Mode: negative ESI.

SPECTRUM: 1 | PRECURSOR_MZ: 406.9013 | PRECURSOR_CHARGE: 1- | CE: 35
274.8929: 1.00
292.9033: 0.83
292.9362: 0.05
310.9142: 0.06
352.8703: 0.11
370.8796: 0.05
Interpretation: Reads as inorganic or metal-containing ion. tR 16.3 min.

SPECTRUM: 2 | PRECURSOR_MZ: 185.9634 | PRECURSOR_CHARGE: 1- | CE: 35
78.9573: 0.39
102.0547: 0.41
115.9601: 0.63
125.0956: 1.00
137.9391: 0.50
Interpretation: Reads as inorganic or metal-containing ion. tR 16.4 min.

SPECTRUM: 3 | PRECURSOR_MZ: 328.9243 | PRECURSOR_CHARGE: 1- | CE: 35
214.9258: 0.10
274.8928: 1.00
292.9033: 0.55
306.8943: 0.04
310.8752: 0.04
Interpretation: Reads as inorganic or metal-containing ion. tR 16.4 min.

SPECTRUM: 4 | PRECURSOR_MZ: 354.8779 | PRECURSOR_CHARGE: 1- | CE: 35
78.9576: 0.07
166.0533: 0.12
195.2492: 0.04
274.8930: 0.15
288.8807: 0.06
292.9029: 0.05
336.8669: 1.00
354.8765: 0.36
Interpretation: Reads as inorganic or metal-containing ion. tR 16.4 min.

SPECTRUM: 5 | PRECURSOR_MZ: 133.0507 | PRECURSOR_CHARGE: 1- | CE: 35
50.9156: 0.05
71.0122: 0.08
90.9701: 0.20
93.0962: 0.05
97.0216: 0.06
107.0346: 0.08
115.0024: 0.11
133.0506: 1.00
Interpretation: Ion formula probably C5H9O4-. This scan alone may not settle the call. tR 16.5 min.

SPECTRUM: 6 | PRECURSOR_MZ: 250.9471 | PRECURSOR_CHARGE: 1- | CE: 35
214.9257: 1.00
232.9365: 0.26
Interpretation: Reads as inorganic or metal-containing ion. tR 16.5 min.

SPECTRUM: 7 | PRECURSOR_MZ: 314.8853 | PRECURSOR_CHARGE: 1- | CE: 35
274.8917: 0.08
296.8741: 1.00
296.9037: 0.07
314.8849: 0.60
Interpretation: Reads as inorganic or metal-containing ion. This scan alone may not settle the call. tR 16.5 min.

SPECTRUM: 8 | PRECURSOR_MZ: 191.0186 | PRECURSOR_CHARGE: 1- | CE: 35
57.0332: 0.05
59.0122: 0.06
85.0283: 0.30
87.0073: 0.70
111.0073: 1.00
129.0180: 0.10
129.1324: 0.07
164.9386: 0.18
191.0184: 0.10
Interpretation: Ion formula probably C6H7O7-. This spectrum alone may not be enough to confirm it. tR 16.6 min.

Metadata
Organism or sample type: Mus musculus
Instrument: Thermo Q Exactive Orbitrap
Study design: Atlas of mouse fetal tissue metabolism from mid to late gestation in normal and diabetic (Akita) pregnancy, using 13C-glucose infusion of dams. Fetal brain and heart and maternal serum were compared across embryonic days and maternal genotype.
Health: normal pregnancy (euglycemic)
Time: embryonic day 12
Treatment: 13C-glucose infusion of dam for 3 hours
Genotype: wild type dam
Material: fetal brain
Study: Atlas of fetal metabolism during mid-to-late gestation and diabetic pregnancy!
